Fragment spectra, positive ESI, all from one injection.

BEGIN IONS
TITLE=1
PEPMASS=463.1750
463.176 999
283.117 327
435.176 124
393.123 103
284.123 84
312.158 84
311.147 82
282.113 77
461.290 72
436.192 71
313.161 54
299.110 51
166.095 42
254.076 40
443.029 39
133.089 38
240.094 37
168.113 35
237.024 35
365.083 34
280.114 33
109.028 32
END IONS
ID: Small ions: 166.095 C8H12N3O+, 109.028 C6H5O2+. No formula scored well. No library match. Observed at 3.9 min.

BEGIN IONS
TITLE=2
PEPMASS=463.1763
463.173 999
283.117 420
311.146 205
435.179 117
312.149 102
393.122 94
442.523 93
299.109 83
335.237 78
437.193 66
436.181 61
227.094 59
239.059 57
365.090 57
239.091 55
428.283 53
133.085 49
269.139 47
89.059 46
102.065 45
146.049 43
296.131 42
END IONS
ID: Mass differences fit CO to 435.179. Best ion formula, uncertain: C20H27N6O5S+. This scan alone may not settle the call. Observed at 4.0 min.
Possible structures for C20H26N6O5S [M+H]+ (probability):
- CCCc1nc(C)c2c(=O)[nH]c(-c3cc(S(=O)(=O)NCCNC=O)ccc3OCC)nn12 (in silico): 0.13
- not listed: 0.87

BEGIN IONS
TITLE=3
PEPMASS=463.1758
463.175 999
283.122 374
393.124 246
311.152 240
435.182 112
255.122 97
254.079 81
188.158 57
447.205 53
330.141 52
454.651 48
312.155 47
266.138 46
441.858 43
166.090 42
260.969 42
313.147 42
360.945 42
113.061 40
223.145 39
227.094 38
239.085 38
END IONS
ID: Best ion formula, uncertain: C20H27N6O5S+. This scan alone may not settle the call. Observed at 4.0 min.
Possible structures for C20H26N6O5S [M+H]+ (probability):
- CCCc1nc(C)c2c(=O)[nH]c(-c3cc(S(=O)(=O)NCCNC=O)ccc3OCC)nn12 (in silico): 0.13
- not listed: 0.87

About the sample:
Organism: Homo sapiens
Acquired on: maXis
Study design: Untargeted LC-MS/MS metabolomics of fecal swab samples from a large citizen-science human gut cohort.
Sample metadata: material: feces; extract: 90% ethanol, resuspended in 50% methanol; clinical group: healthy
Project: AmericanGut3K dataset
Keywords: Fecal
